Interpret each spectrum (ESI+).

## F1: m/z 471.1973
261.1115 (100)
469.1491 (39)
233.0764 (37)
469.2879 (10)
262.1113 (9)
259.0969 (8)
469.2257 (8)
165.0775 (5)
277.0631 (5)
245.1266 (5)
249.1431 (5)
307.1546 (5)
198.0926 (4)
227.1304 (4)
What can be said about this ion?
Likely formula C24H32O8 ([M+Na]+, ion C24H32NaO8+). A better scan would help confirm this. Eluted at 279 s.
Peaks:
233.0764: C11H14NaO4+
227.1304: C12H19O4+
165.0775: C6H13O5+

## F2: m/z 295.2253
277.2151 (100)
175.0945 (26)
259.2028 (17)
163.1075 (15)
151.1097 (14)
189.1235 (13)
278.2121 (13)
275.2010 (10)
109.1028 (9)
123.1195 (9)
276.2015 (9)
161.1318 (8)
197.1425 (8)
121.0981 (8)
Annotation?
Ion formula C18H31O3+; adduct and structure open. Class: Fatty Acyls. Eluted at 282 s.
Peaks:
277.2151: C18H29O2+ (loss of H2O)
161.1318: C12H17+
109.1028: C8H13+

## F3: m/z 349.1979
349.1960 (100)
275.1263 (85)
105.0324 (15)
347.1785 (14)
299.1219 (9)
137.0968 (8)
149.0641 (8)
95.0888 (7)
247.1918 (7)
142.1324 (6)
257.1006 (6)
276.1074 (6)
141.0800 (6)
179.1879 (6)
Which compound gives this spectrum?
Small ions: 142.1324 C7H16N3+. Candidate ion formulas, none certain: C15H29N2O7+ 0.11. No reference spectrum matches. Eluted at 305 s.

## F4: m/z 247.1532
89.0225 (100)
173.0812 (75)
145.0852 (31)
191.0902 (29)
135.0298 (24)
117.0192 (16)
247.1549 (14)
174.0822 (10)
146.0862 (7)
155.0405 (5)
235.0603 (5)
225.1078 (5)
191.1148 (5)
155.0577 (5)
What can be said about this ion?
Likely dibutyl (s)-malate, CCCCOC(=O)CC(O)C(=O)OCCCC (C12H22O5, [M+H]+). Eluted at 290 s.
Peaks:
247.1549: precursor
191.0902: C8H15O5+ (loss of C4H8)
173.0812: C8H13O4+ (loss of C4H10O)
145.0852: C7H13O3+
135.0298: C4H7O5+
117.0192: C4H5O4+
89.0225: C3H5O3+
Structure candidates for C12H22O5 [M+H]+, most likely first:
dibutyl (s)-malate, CCCCOC(=O)CC(O)C(=O)OCCCC 0.72
not listed 0.28

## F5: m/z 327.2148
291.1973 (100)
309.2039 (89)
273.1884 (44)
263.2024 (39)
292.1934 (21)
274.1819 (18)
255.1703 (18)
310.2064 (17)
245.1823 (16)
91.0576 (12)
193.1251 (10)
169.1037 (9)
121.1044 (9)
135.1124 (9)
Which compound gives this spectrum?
Likely formula C18H30O5 ([M+H]+, ion C18H31O5+). Eluted at 286 s.
Peaks:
309.2039: C18H29O4+ (loss of H2O)
291.1973: C18H27O3+ (loss of 2 H2O)
263.2024: C17H27O2+ (loss of CH2O2 + H2O)

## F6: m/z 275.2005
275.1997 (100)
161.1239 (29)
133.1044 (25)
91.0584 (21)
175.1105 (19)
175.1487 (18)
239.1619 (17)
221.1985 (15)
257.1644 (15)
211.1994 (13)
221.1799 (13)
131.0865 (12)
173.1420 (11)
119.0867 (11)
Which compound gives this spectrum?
Best ion formula, uncertain: C18H27O2+. A better scan would help confirm this. Eluted at 292 s.

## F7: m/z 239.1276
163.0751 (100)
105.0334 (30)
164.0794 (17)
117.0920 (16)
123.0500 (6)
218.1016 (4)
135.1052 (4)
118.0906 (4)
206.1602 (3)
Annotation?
Likely formula C13H18O4 ([M+H]+, ion C13H19O4+). A better scan would help confirm this. Eluted at 306 s.
Peaks:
163.0751: C10H11O2+ (loss of C3H8O2)
117.0920: C6H13O2+
105.0334: C7H5O+
Structure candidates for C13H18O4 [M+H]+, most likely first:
1-(2-hydroxypropoxy)propan-2-yl benzoate, CC(O)COCC(C)OC(=O)c1ccccc1 0.17
1-(1-hydroxypropan-2-yloxy)propan-2-yl benzoate, CC(CO)OCC(C)OC(=O)c1ccccc1 0.08
2-(2-hydroxypropoxy)propyl benzoate, CC(O)COC(C)COC(=O)c1ccccc1 0.08
3-(3-hydroxypropoxy)propyl benzoate, O=C(OCCCOCCCO)c1ccccc1 0.05
2-(1-hydroxypropan-2-yloxy)propyl benzoate, CC(CO)OC(C)COC(=O)c1ccccc1 0.04
not listed 0.58

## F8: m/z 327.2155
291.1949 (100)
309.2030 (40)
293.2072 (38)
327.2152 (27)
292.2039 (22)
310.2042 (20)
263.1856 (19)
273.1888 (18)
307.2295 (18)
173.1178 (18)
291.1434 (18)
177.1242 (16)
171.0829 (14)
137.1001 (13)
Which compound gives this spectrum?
Best ion formula, uncertain: C18H31O5+. Eluted at 290 s.
Peaks:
327.2152: precursor
309.2030: C18H29O4+ (loss of H2O)
291.1949: C18H27O3+ (loss of 2 H2O)
263.1856: C13H27O5+ (loss of C5H4)
173.1178: C9H17O3+

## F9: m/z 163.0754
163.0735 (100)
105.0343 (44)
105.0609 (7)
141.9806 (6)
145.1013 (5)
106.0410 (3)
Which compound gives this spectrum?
Likely formula C10H10O2 ([M+H]+, ion C10H11O2+). Eluted at 282 s.
Peaks:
105.0343: C7H5O+ (loss of C3H6O)
Structure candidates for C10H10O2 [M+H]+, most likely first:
Allyl benzoate, C=CCOC(=O)c1ccccc1 0.35
Benzoylacetone, CC(=O)CC(=O)c1ccccc1 0.11
1-(7-methoxycyclohepta-1,3,4,6-tetraen-1-yl)ethanone, COC1=CC=C=CC=C1C(C)=O 0.10
not listed 0.44

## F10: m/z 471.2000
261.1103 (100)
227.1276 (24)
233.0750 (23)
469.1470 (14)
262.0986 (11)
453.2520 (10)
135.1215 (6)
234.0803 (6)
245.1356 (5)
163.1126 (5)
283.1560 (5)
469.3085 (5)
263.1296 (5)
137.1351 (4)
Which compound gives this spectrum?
Best ion formula, uncertain: C26H31O8+. Eluted at 284 s.
Peaks:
283.1560: C15H23O5+
263.1296: C15H19O4+
261.1103: C15H17O4+
227.1276: C12H19O4+
163.1126: C11H15O+
Structure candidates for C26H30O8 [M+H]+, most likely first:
Drummondin A, CCC(=O)C1=C(O)C(Cc2c(O)c3c(c(C(=O)CC)c2O)OC(C)(C)C=C3)=C(O)C(C)(C)C1=O 0.29
CCC(=O)c1c(O)c(CC2C(=O)C(C(=O)CC)C(=O)C(C)(C)C2=O)c(O)c2c1OC(C)(C)C=C2 0.03
not listed 0.68

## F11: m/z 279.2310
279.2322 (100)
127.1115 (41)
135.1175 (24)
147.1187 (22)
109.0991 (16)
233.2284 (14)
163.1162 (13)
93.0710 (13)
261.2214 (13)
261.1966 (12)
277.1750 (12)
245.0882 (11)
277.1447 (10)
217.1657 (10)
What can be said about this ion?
Ion formula C18H31O2+; adduct and structure open. Eluted at 295 s.

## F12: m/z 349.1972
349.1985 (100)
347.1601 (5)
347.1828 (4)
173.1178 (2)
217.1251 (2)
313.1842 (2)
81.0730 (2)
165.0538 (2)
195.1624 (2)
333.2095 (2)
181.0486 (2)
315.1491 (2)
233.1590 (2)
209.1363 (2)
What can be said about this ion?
Ion formula C18H30NaO5+; adduct and structure open. This ion alone may not settle the call. Eluted at 285 s.

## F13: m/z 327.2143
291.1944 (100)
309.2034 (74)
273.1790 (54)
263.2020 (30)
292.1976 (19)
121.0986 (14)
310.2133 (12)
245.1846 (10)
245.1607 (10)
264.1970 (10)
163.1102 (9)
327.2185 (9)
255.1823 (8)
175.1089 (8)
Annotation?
Likely formula C18H30O5 ([M+H]+, ion C18H31O5+). Eluted at 285 s.
Peaks:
327.2185: precursor
309.2034: C18H29O4+ (loss of H2O)
291.1944: C18H27O3+ (loss of 2 H2O)
263.2020: C17H27O2+ (loss of CH2O2 + H2O)
163.1102: C11H15O+

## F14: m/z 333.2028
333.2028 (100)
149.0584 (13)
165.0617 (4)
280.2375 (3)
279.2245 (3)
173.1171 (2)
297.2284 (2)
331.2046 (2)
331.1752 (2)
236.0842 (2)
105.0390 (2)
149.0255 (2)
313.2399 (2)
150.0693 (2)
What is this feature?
Best ion formula, uncertain: C20H29O4+. A better scan would help confirm this. Eluted at 292 s.

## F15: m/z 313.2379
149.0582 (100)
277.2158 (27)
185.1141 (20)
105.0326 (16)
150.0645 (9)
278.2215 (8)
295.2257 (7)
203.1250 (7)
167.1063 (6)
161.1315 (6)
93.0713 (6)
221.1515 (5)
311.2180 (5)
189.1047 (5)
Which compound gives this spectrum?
Best ion formula, uncertain: C18H33O4+. Eluted at 305 s.
Peaks:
295.2257: C18H31O3+ (loss of H2O)
277.2158: C18H29O2+ (loss of 2 H2O)
167.1063: C10H15O2+
161.1315: C12H17+
149.0582: C9H9O2+
105.0326: C7H5O+
93.0713: C7H9+

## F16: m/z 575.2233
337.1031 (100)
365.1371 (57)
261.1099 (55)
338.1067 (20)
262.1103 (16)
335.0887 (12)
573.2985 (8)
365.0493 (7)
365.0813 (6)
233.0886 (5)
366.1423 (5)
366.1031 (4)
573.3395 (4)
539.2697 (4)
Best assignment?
Likely formula C31H36O9 ([M+Na]+, ion C31H36NaO9+). Eluted at 296 s.
Peaks:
365.0813: C15H18NaO9+
337.1031: C18H18NaO5+

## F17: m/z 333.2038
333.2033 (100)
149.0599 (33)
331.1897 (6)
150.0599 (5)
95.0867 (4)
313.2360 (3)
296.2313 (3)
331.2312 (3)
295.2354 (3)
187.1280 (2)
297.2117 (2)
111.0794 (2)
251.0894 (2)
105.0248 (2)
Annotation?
Best ion formula, uncertain: C20H29O4+. A better scan would help confirm this. Eluted at 290 s.
Peaks:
333.2033: precursor
149.0599: C9H9O2+
111.0794: C7H11O+
95.0867: C7H11+

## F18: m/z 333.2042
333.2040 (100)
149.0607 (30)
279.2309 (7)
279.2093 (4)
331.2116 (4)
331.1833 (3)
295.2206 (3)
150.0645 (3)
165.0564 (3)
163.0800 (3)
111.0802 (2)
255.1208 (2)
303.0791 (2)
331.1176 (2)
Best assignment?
Best ion formula, uncertain: C20H29O4+. A better scan would help confirm this. Eluted at 291 s.
Peaks:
333.2040: precursor
165.0564: C9H9O3+
149.0607: C9H9O2+
111.0802: C7H11O+

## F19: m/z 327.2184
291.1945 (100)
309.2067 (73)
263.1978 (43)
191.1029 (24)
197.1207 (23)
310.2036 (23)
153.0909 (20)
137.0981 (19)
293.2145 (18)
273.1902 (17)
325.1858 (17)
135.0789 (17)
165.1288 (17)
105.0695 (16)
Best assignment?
Best ion formula, uncertain: C18H31O5+. A better scan would help confirm this. Eluted at 288 s.

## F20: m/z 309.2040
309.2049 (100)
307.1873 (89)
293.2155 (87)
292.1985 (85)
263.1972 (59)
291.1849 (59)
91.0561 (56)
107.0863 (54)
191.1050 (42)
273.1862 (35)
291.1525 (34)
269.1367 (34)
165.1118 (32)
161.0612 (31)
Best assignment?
Best ion formula, uncertain: C18H29O4+. A better scan would help confirm this. Eluted at 288 s.

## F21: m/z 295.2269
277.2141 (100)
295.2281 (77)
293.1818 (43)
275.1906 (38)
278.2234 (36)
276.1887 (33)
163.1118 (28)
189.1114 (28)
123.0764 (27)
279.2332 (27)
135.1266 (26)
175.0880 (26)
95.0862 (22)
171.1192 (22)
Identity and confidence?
Best ion formula, uncertain: C18H31O3+. Eluted at 285 s.

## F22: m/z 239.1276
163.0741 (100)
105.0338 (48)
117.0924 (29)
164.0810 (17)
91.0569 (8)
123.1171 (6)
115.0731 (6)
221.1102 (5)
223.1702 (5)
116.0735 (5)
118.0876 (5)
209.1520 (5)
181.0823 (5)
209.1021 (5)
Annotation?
Likely formula C13H18O4 ([M+H]+, ion C13H19O4+). A better scan would help confirm this. Eluted at 293 s.
Peaks:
163.0741: C10H11O2+ (loss of C3H8O2)
123.1171: C9H15+
117.0924: C6H13O2+
105.0338: C7H5O+
Structure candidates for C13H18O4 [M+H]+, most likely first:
1-(2-hydroxypropoxy)propan-2-yl benzoate, CC(O)COCC(C)OC(=O)c1ccccc1 0.17
1-(1-hydroxypropan-2-yloxy)propan-2-yl benzoate, CC(CO)OCC(C)OC(=O)c1ccccc1 0.08
2-(2-hydroxypropoxy)propyl benzoate, CC(O)COC(C)COC(=O)c1ccccc1 0.08
3-(3-hydroxypropoxy)propyl benzoate, O=C(OCCCOCCCO)c1ccccc1 0.05
2-(1-hydroxypropan-2-yloxy)propyl benzoate, CC(CO)OC(C)COC(=O)c1ccccc1 0.04
not listed 0.58

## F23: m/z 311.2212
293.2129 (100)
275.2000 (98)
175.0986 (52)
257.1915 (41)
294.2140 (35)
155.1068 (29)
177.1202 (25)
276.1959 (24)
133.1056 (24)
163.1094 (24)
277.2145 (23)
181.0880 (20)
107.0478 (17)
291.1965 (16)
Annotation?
Neutral losses: H2O to 293.2129, 2 H2O to 275.2000, 3 H2O to 257.1915. Formula: undetermined. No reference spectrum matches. Eluted at 297 s.

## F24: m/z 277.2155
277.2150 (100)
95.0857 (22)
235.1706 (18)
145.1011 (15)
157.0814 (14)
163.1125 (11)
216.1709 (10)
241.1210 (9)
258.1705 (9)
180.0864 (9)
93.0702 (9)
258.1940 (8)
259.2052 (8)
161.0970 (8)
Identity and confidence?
Best ion formula, uncertain: C18H29O2+. Eluted at 304 s.

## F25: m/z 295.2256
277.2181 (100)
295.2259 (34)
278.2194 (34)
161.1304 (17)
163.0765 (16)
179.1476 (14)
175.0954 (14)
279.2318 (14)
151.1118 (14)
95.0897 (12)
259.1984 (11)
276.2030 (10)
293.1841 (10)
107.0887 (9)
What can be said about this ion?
Ion formula C18H31O3+; adduct and structure open. Eluted at 283 s.

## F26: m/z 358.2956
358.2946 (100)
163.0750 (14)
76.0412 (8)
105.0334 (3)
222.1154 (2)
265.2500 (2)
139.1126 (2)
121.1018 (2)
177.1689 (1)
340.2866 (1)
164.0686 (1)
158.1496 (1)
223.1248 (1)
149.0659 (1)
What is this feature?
Best ion formula, uncertain: C20H40NO4+. Eluted at 282 s.
Peaks:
358.2946: precursor
340.2866: C20H38NO3+ (loss of H2O)
265.2500: C18H33O+ (loss of C2H7NO3)
163.0750: C10H11O2+
139.1126: C9H15O+
121.1018: C9H13+
105.0334: C7H5O+

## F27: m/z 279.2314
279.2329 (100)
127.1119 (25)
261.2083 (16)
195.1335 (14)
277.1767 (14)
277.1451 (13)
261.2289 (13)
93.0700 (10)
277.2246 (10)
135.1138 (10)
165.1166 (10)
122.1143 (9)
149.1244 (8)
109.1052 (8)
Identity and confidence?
Best ion formula, uncertain: C18H31O2+. Eluted at 294 s.

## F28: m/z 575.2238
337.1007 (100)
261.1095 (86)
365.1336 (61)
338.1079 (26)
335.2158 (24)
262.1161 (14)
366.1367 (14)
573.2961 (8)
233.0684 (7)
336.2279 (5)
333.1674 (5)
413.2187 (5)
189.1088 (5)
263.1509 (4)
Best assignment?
Likely formula C31H36O9 ([M+Na]+, ion C31H36NaO9+). Much of the strong signal is not assigned to this ion. Eluted at 300 s.

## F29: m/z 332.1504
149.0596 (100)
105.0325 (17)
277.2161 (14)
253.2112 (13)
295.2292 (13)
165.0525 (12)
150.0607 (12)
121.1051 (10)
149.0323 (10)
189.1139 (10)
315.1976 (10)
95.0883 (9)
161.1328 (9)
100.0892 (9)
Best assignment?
Best ion formula, uncertain: C18H22NO5+. A better scan would help confirm this. Eluted at 299 s.
Peaks:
189.1139: C9H17O4+
161.1328: C12H17+
149.0596: C9H9O2+
105.0325: C7H5O+

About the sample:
Sample origin: Homo sapiens
Acquired on: maXis
Preparation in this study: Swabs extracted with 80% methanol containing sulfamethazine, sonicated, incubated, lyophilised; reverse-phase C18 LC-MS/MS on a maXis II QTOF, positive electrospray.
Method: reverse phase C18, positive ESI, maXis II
Clinical group: deceased
Material: skin swab
Treatment: decomposition of donor body outdoors
Extract: 80% methanol
Dataset: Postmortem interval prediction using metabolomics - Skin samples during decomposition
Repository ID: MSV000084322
